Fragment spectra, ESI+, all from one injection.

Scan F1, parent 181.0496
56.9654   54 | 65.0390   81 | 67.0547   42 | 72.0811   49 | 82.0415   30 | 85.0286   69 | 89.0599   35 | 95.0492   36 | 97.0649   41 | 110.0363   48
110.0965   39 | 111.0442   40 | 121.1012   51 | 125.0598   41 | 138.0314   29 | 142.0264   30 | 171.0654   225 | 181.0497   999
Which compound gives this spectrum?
[M+H-H2O]+ of C9H10O5; best candidate, uncertain: Syringic acid, COc1cc(C(=O)O)cc(OC)c1O. tR 2.5 min.
Peak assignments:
65.0390 C5H5+ loss of C4H4O4
67.0547 C5H7+ loss of C4H2O4
85.0286 C4H5O2+ loss of C5H4O2
95.0492 C6H7O+ loss of C3H2O3
97.0649 C6H9O+ loss of C3O3
110.0363 C6H6O2+•
111.0442 C6H7O2+ loss of C3H2O2
125.0598 C7H9O2+ loss of C2O2
138.0314 C7H6O3+•
142.0264 C6H6O4+•
181.0497 precursor
Ranked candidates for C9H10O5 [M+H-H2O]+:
55% Syringic acid, COc1cc(C(=O)O)cc(OC)c1O
5% 3-Hydroxy-4,5-dimethoxybenzoic acid, COc1cc(C(=O)O)cc(O)c1OC
40% something else

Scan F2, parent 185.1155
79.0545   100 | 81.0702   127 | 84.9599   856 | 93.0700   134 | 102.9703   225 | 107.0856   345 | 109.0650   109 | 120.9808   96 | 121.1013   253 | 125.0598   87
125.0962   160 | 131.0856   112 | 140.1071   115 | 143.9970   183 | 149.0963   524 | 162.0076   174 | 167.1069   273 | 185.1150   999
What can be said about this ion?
By mass alone: 107.0856 C8H11+, 93.0700 C7H9+. tR 2.5 min.

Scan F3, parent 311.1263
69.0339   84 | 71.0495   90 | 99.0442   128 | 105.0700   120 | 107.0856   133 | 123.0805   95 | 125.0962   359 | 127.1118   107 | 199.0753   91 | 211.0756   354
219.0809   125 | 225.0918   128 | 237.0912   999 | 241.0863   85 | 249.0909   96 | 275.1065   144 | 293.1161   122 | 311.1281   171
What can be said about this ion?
Likely formula C19H18O4 ([M+H]+, ion C19H19O4+). tR 2.5 min.
Peak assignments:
69.0339 C4H5O+
71.0495 C4H7O+
99.0442 C5H7O2+
105.0700 C8H9+
107.0856 C8H11+
123.0805 C8H11O+ loss of C11H8O3
199.0753 C13H11O2+ loss of C6H8O2
211.0756 C14H11O2+ loss of C5H8O2
219.0809 C16H11O+ loss of C3H8O3
225.0918 C15H13O2+ loss of C4H6O2
237.0912 C16H13O2+ loss of C3H6O2
241.0863 C15H13O3+ loss of C4H6O
249.0909 C17H13O2+ loss of C2H6O2
275.1065 C19H15O2+ loss of 2 H2O
293.1161 C19H17O3+ loss of H2O
311.1281 precursor
Ranked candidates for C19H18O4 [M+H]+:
4% O=C1C=CCCc2ccc(O)c(c2)-c2cc(ccc2O)CC1O
4% O=C1Cc2ccc(O)c(c2)-c2cc(ccc2O)CCCC2OC12
4% O=C1CCc2ccc(O)c(c2)-c2cc(ccc2O)CCC2OC12
3% O=C1C=CC(O)Cc2ccc(O)c(c2)-c2cc(ccc2O)CC1
85% something else

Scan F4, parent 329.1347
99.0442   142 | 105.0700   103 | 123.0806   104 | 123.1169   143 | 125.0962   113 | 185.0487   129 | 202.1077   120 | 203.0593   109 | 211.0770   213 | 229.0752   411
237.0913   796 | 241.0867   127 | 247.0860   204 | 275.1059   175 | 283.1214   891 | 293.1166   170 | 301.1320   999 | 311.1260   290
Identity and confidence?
Precursor loses H2O to 311.1260. By mass alone: 123.1169 C9H15+, 105.0700 C8H9+. tR 2.5 min.

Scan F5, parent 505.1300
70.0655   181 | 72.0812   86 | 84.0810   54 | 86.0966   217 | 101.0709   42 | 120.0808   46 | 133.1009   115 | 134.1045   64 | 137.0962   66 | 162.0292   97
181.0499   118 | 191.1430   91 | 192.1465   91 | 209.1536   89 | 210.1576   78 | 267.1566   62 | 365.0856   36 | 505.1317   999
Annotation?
By mass alone: 120.0808 C8H10N+, 101.0709 C4H9N2O+, 86.0966 C5H12N+, 84.0810 C5H10N+, 72.0812 C4H10N+, 70.0655 C4H8N+. tR 2.6 min.

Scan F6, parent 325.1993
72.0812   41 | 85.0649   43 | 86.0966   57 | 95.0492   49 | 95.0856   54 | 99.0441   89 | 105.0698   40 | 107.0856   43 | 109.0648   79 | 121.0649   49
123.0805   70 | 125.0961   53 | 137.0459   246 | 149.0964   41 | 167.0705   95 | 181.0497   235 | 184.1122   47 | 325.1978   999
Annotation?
By mass alone: 107.0856 C8H11+, 105.0698 C8H9+, 95.0856 C7H11+, 86.0966 C5H12N+, 72.0812 C4H10N+. tR 2.6 min.

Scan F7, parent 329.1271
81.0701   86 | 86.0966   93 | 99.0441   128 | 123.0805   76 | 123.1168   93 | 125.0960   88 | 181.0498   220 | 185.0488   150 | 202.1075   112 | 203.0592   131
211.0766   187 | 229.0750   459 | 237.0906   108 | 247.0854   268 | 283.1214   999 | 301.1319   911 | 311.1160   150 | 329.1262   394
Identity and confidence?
Formula candidates: C13H21N4O4S+, score 0.10. Precursor loses H2O to 311.1160, CO to 301.1319, CH2O2 to 283.1214. By mass alone: 123.1168 C9H15+, 86.0966 C5H12N+, 81.0701 C6H9+. tR 2.6 min.

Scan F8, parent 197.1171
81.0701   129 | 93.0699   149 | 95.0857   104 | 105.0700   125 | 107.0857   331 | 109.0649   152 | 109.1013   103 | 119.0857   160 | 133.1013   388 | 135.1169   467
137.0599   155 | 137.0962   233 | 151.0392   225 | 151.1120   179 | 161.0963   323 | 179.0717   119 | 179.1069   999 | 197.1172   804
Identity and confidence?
Likely Loliolide, CC1(C)CC(O)CC2(C)OC(=O)C=C12 (C11H16O3, [M+H]+). Likely class: Benzofurans. tR 2.6 min.
Peak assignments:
81.0701 C6H9+ loss of C5H8O3
93.0699 C7H9+ loss of C4H8O3
95.0857 C7H11+ loss of C4H6O3
105.0700 C8H9+ loss of C3H8O3
107.0857 C8H11+ loss of C3H6O3
109.0649 C7H9O+ loss of C4H8O2
109.1013 C8H13+ loss of C3H4O3
119.0857 C9H11+ loss of C2H6O3
135.1169 C10H15+ loss of CH2O3
137.0599 C8H9O2+ loss of C3H8O
137.0962 C9H13O+ loss of C2H4O2
151.1120 C10H15O+ loss of CH2O2
161.0963 C11H13O+ loss of 2 H2O
179.1069 C11H15O2+ loss of H2O
197.1172 precursor
Ranked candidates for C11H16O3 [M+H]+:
82% Loliolide, CC1(C)CC(O)CC2(C)OC(=O)C=C12
18% something else

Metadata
Sample origin: Homo sapiens
MS platform: Q Exactive
Sample metadata: material: vagina; method: C18 positive ESI, Q Exactive; extract: ethanol-water (9:1); clinical group: healthy
Data set: Amerindians UrbanizationGradient
Keywords: feces, urine, skin, urban
